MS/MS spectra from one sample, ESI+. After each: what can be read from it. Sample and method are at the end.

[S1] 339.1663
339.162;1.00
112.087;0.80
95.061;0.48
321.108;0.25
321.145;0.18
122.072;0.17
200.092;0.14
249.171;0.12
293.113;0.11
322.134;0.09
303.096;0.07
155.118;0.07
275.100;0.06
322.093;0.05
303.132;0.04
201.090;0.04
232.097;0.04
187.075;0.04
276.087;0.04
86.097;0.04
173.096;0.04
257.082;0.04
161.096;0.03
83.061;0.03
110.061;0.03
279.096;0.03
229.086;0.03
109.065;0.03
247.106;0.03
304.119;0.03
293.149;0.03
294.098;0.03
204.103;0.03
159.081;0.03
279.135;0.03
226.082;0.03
By mass alone: 122.072 C6H8N3+, 112.087 C5H10N3+, 95.061 C5H7N2+. tR 128 s.

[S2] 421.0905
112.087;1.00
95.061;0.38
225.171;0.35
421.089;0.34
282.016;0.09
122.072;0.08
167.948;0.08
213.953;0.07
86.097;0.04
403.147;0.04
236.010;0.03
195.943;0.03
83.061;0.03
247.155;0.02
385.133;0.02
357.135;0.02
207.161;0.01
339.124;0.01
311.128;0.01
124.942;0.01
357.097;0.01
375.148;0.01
By mass alone: 122.072 C6H8N3+, 112.087 C5H10N3+, 95.061 C5H7N2+. tR 200 s.

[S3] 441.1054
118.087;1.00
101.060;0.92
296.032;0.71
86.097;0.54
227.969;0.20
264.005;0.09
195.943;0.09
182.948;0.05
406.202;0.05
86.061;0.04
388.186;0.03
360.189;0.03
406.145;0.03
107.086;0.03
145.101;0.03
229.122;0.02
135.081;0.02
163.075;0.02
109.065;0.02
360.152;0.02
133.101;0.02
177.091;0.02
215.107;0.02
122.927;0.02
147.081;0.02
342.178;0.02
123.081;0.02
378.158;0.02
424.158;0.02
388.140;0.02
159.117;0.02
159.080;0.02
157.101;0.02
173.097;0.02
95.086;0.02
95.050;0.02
By mass alone: 118.087 C5H12NO2+, 101.060 C5H9O2+, 86.097 C5H12N+. tR 377 s.

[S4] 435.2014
417.191;1.00 [C23H29O7+]
399.178;0.81
131.118;0.75
371.186;0.74 [C22H27O5+]
133.101;0.73
109.065;0.68 [C7H9O+]
81.071;0.65 [C6H9+]
107.086;0.64 [C8H11+]
357.170;0.61 [C21H25O5+]
123.081;0.59 [C8H11O+]
145.101;0.58
95.050;0.58 [C6H7O+]
241.122;0.58
114.092;0.57
105.070;0.55 [C8H9+]
119.086;0.54 [C9H11+]
157.101;0.53
353.174;0.53
339.160;0.51 [C21H23O4+]
121.102;0.51 [C9H13+]
255.137;0.49
325.180;0.49 [C21H25O3+]
187.112;0.49 [C13H15O+]
297.149;0.48 [C19H21O3+]
147.117;0.48 [C11H15+]
149.096;0.47 [C10H13O+]
95.086;0.46 [C7H11+]
161.097;0.46 [C11H13O+]
237.128;0.46 [C17H17O+]
159.117;0.45 [C12H15+]
177.091;0.45 [C11H13O2+]
173.096;0.44
211.112;0.44 [C15H15O+]
135.081;0.43 [C9H11O+]
199.113;0.43 [C14H15O+]
213.127;0.43
Best ion formula, uncertain: C23H31O8+. This spectrum alone may not be enough to confirm it. Confidence 0.72. tR 396 s.

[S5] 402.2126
229.107;1.00
275.128;0.89 [C16H19O4+]
197.081;0.83 [C10H13O4+]
169.086;0.63 [C9H13O3+]
303.123;0.20 [C17H19O5+]
151.076;0.19 [C9H11O2+]
335.150;0.19 [C18H23O6+]
243.102;0.17
75.045;0.15 [C3H7O2+]
109.065;0.14 [C7H9O+]
353.158;0.12
215.108;0.09 [C14H15O2+]
201.092;0.09 [C13H13O2+]
141.091;0.09 [C8H13O2+]
81.071;0.08 [C6H9+]
215.091;0.08 [C10H15O5+]
303.159;0.08 [C18H23O4+]
179.071;0.08 [C10H11O3+]
109.102;0.08 [C8H13+]
367.190;0.07
91.055;0.07 [C7H7+]
93.070;0.07 [C7H9+]
187.112;0.07 [C13H15O+]
145.101;0.07
137.060;0.06 [C8H9O2+]
133.102;0.06
105.070;0.06 [C8H9+]
321.133;0.06 [C17H21O6+]
107.086;0.06 [C8H11+]
229.084;0.06
95.086;0.06 [C7H11+]
385.201;0.05
147.081;0.05 [C10H11O+]
173.097;0.05
147.117;0.05 [C11H15+]
123.081;0.05 [C8H11O+]
Likely formula C19H28O8 ([M+NH4]+, ion C19H32NO8+). Confidence 0.98. tR 551 s.

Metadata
Source given for the study: environmental samples
Instrument: Q Exactive
Preparation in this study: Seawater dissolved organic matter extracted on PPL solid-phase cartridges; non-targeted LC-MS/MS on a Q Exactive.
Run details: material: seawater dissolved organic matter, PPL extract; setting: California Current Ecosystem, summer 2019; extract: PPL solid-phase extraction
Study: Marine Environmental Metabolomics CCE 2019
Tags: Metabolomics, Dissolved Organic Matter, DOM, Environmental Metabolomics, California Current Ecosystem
